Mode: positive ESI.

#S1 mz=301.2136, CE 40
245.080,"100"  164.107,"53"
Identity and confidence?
Ion formula probably C18H30NaO2+. This ion alone may not settle the call. The spectrum may be mixed. Observed at 8.7 min.

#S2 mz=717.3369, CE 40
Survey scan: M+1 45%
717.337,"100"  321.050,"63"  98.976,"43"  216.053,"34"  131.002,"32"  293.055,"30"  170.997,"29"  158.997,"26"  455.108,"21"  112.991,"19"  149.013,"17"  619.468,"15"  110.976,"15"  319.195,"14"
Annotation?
Unassigned. Observed at 8.7 min.

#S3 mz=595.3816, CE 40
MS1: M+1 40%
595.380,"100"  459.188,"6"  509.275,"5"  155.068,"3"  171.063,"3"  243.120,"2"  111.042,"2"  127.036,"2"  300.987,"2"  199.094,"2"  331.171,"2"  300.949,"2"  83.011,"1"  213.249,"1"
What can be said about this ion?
Likely formula C31H56O9 ([M+Na]+, ion C31H56NaO9+). This scan alone may not settle the call. (p = 0.75). Observed at 8.6 min.
Ranked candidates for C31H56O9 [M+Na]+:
  CCCCCCC(C)(C)c1ccc(OCCOCCOCCOCCOCCOCCOCCOCCO)cc1: 7%
  CCCCCCCCCc1ccc(OCCOCCOCCOCCOCCOCCOCCOCCO)cc1: 5%
  not listed: 88%
Annotated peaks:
  83.011: C2H4NaO2+
  111.042: C4H8NaO2+
  127.036: C4H8NaO3+
  155.068: C6H12NaO3+
  171.063: C6H12NaO4+
  199.094: C8H16NaO4+
  243.120: C10H20NaO5+
  509.275: C25H42NaO9+ loss of C6H14
  595.380: C31H56NaO9+ (precursor)

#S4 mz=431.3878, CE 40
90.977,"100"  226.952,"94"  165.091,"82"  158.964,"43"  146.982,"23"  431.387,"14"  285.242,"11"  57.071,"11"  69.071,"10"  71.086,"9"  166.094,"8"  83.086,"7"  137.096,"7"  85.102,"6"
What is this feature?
Composition C29H51O2+; not identified further. Some main peaks are unassigned, so the spectrum may be mixed. The spectrum may be mixed. Observed at 8.6 min.

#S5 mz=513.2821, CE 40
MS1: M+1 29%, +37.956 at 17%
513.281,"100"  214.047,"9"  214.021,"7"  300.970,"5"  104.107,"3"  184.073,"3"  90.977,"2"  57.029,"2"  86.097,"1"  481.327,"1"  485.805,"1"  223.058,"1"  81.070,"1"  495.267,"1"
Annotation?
Fragments with one fitting formula: 104.107 C5H14NO+, 86.097 C5H12N+, 81.070 C6H9+. Often a marker: 104.107 (choline); isomers are possible. Observed at 8.6 min.

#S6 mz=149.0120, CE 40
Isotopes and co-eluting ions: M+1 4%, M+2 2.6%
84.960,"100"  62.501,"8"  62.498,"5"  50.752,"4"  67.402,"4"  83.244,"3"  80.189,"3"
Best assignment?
Reads as calcium adduct ion (CaC3H9O4+). This scan alone may not settle the call. (p = 0.94). Observed at 8.7 min.

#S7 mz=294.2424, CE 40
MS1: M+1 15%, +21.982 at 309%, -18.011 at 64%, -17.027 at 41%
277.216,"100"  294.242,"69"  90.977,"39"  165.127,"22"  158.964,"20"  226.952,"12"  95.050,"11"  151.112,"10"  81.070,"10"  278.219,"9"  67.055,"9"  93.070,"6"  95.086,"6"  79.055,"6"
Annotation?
Ion formula probably C18H32NO2+. (p = 0.65). Observed at 8.6 min.
Annotated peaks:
  67.055: C5H7+
  79.055: C6H7+
  81.070: C6H9+
  93.070: C7H9+
  95.050: C6H7O+
  95.086: C7H11+
  151.112: C10H15O+
  165.127: C11H17O+
  277.216: C18H29O2+ loss of NH3
  294.242: C18H32NO2+ (precursor)

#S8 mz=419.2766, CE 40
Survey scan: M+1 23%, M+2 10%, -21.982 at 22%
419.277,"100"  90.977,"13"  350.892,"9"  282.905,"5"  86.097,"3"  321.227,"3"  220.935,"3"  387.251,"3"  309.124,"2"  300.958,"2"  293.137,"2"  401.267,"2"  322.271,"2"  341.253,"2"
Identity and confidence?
Ion formula probably C22H38N2NaO4+. The selected precursor is its M+2 isotope peak. Observed at 8.7 min.

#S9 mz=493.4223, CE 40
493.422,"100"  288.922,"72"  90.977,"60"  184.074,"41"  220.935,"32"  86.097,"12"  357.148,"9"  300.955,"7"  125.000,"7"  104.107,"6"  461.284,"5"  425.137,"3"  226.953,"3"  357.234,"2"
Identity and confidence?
Fragments with one fitting formula: 104.107 C5H14NO+, 86.097 C5H12N+. The spectrum may be mixed. Observed at 8.6 min.

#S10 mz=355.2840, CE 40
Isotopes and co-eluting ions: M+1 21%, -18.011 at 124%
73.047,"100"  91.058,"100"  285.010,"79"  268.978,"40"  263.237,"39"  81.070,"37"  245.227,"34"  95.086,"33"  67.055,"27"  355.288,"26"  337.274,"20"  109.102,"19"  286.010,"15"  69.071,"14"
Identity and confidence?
Likely formula C21H38O4 ([M+H]+, ion C21H39O4+). Observed at 8.6 min.

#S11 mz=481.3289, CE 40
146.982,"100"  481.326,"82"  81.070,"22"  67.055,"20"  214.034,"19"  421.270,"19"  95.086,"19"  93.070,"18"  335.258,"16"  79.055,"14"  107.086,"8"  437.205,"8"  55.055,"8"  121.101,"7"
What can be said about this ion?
Composition C29H46NaO4+; not identified further. This ion alone may not settle the call. (p = 0.97) The spectrum may be mixed. Observed at 8.7 min.
Annotated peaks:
  55.055: C4H7+
  67.055: C5H7+
  79.055: C6H7+
  81.070: C6H9+
  93.070: C7H9+
  95.086: C7H11+
  107.086: C8H11+
  121.101: C9H13+
  421.270: C26H38NaO3+ loss of C3H8O
  481.326: C29H46NaO4+ (precursor)

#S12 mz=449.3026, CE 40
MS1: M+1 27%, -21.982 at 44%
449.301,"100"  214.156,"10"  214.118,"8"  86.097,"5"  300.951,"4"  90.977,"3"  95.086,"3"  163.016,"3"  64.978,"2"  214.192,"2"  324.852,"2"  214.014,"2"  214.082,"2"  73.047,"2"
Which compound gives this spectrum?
Fragments with one fitting formula: 95.086 C7H11+, 86.097 C5H12N+. Often a marker: 86.097 (leucine or isoleucine immonium); isomers are possible. Observed at 8.6 min.

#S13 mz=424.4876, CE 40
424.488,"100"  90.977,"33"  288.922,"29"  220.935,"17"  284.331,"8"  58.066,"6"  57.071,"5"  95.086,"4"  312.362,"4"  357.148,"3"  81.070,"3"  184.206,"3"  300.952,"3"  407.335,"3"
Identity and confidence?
Likely formula C29H62N ([M]+, ion C29H62N+). The spectrum may be mixed. Observed at 8.6 min.

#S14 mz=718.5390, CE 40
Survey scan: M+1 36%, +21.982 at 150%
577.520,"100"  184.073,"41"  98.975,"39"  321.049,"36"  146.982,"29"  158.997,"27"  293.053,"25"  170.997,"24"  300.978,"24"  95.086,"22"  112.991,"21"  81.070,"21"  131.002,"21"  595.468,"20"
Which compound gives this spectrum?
Composition C39H77NO8P+; not identified further. Observed at 8.7 min.

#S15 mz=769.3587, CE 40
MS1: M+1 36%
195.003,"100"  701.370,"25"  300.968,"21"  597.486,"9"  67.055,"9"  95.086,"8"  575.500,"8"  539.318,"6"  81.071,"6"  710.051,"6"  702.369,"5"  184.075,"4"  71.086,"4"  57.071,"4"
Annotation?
Fragments with one fitting formula: 95.086 C7H11+, 81.071 C6H9+, 67.055 C5H7+. Observed at 8.7 min.

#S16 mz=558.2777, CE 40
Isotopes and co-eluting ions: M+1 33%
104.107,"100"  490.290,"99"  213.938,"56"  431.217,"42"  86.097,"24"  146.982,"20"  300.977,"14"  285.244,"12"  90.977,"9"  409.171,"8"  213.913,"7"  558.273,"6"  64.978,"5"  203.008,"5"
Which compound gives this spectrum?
Fragments with one fitting formula: 104.107 C5H14NO+, 86.097 C5H12N+. Often a marker: 104.107 (choline), 86.097 (leucine or isoleucine immonium); isomers are possible. Observed at 8.6 min.

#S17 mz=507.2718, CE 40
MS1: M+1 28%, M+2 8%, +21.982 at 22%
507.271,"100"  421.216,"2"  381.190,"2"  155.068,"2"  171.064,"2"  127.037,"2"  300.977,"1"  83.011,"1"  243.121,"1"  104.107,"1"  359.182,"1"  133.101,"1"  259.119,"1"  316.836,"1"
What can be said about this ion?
Composition C24H44O9P+; not identified further. This ion alone may not settle the call. Observed at 8.6 min.

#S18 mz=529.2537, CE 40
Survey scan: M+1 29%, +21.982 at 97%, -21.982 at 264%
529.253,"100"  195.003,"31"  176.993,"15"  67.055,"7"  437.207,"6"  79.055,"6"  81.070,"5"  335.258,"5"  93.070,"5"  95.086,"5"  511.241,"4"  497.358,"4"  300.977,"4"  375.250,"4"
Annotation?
Probably LPG 18:3, C24H43O9P, as [M+Na]+. (p = 0.71). Observed at 8.7 min.
Annotated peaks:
  67.055: C5H7+
  79.055: C6H7+
  81.070: C6H9+
  93.070: C7H9+
  95.086: C7H11+
  176.993: C3H7NaO5P+
  195.003: C3H9NaO6P+
  375.250: C21H36NaO4+
  437.207: C21H35NaO6P+ loss of C3H8O3
  529.253: C24H43NaO9P+ (precursor)

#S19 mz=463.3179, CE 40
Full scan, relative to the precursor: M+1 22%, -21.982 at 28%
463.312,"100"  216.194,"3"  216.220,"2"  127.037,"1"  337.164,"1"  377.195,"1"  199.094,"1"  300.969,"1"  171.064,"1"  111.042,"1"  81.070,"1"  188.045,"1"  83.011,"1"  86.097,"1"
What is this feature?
Fragments with one fitting formula: 86.097 C5H12N+, 81.070 C6H9+. Often a marker: 86.097 (leucine or isoleucine immonium); isomers are possible. Observed at 8.7 min.

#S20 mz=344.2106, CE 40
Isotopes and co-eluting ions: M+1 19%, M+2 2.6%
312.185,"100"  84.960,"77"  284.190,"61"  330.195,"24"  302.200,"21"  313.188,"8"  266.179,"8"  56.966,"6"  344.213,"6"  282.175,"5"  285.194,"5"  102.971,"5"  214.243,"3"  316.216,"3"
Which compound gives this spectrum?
Precursor loses CH4O to 312.185, C2H2O to 302.200, C2H4O2 to 284.190. Observed at 8.7 min.

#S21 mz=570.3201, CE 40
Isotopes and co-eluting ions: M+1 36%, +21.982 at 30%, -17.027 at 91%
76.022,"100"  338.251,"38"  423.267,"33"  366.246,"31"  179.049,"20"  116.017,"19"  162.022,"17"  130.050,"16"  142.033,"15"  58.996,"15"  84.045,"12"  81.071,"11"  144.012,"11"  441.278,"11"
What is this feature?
Likely formula C28H47N3O7S ([M+H]+, ion C28H48N3O7S+). (p = 0.73). Observed at 8.7 min.
Ranked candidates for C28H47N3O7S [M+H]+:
  CCCCCC=CCC=CCCCCCCCC(=O)SCC(NC(=O)CCC(N)C(=O)O)C(=O)NCC(=O)O: 13%
  CCCCCC=CCC=CCCCCCCCC(=O)NC(CCC(=O)NC(CS)C(=O)NCC(=O)O)C(=O)O (in silico): 6%
  not listed: 81%
Annotated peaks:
  58.996: C2H3S+
  76.022: C2H6NS+
  81.071: C6H9+
  84.045: C4H6NO+
  116.017: C4H6NOS+
  130.050: C5H8NO3+
  142.033: C6H8NOS+
  144.012: C5H6NO2S+
  338.251: C20H36NOS+
  366.246: C21H36NO2S+
  441.278: C23H41N2O4S+

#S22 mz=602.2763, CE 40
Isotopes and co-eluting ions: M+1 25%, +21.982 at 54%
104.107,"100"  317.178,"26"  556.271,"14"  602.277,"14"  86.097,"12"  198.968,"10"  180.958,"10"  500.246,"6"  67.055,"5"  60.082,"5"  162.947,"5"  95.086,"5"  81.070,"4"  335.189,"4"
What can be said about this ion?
Precursor loses CH2O2 to 556.271. Fragments with one fitting formula: 104.107 C5H14NO+, 86.097 C5H12N+, 67.055 C5H7+, 60.082 C3H10N+. Often a marker: 104.107 (choline); isomers are possible. Observed at 8.6 min.

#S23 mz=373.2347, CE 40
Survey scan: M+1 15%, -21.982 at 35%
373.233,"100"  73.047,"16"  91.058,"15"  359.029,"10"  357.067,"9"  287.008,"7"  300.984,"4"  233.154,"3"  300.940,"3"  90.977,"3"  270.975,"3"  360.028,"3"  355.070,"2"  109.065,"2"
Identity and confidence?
Reads as calcium adduct ion (CaC15H38N2O4Na+). (p = 0.82). Observed at 8.7 min.

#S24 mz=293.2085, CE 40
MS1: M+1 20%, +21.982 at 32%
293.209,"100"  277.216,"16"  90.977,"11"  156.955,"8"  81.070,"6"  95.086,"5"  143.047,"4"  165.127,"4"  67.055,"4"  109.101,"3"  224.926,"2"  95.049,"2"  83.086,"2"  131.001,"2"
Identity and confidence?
Ion formula probably C16H30NaO3+. This ion alone may not settle the call. Observed at 8.7 min.

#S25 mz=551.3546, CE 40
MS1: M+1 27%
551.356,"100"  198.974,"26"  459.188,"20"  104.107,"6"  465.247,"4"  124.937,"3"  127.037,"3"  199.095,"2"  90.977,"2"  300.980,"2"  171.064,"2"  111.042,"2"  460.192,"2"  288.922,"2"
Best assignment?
Ion formula probably C29H52NaO8+. Observed at 8.6 min.

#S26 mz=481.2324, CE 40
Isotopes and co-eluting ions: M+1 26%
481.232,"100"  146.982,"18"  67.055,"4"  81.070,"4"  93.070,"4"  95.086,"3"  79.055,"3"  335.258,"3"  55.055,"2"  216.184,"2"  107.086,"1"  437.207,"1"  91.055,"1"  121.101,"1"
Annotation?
Ion formula probably C23H39NaO7P+. (p = 0.56). Observed at 8.6 min.
Ranked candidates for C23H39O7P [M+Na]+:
  CCC=CCC=CCC=CCCCCCCCC(=O)OCC(O)COP1(=O)OCCO1 (in silico): 10%
  not listed: 90%
Annotated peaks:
  55.055: C4H7+
  67.055: C5H7+
  79.055: C6H7+
  81.070: C6H9+
  91.055: C7H7+
  93.070: C7H9+
  95.086: C7H11+
  107.086: C8H11+
  121.101: C9H13+
  146.982: C2H5NaO4P+
  437.207: C21H35NaO6P+ loss of C2H4O
  481.232: C23H39NaO7P+ (precursor)

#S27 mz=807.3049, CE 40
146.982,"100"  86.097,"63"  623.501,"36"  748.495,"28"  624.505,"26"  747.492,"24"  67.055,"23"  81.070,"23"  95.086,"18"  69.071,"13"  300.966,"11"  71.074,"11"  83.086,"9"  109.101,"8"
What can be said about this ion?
Fragments with one fitting formula: 109.101 C8H13+, 95.086 C7H11+, 86.097 C5H12N+, 83.086 C6H11+, 81.070 C6H9+, 69.071 C5H9+, 67.055 C5H7+. Often a marker: 86.097 (leucine or isoleucine immonium); isomers are possible. The spectrum may be mixed. Observed at 8.7 min.

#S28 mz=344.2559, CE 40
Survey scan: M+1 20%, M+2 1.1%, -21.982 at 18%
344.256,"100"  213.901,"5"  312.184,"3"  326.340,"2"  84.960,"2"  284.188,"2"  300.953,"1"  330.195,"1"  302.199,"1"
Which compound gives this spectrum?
Composition C20H35NNaO2+; not identified further. This ion alone may not settle the call. Observed at 8.6 min.

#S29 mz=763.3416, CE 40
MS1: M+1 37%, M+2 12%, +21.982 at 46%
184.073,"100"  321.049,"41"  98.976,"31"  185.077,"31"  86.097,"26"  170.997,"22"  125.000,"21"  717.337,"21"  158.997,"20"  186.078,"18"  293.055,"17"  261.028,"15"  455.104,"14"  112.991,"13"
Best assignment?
Precursor loses CH2O2 to 717.337. Fragments with one fitting formula: 86.097 C5H12N+. Observed at 8.7 min.

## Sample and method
Sample origin: Triticum aestivum
MS platform: Thermo Q Exactive HF-X Orbitrap
Sample metadata: method: positive polarity, C18; extract: 80% methanol; material: grain; strain: Zhengmai 7698; chromatography: Reversed phase; Thermo Hypersil GOLD C18 (100 x 2.1mm, 1.9um); cultivar: ZM7698
Dataset: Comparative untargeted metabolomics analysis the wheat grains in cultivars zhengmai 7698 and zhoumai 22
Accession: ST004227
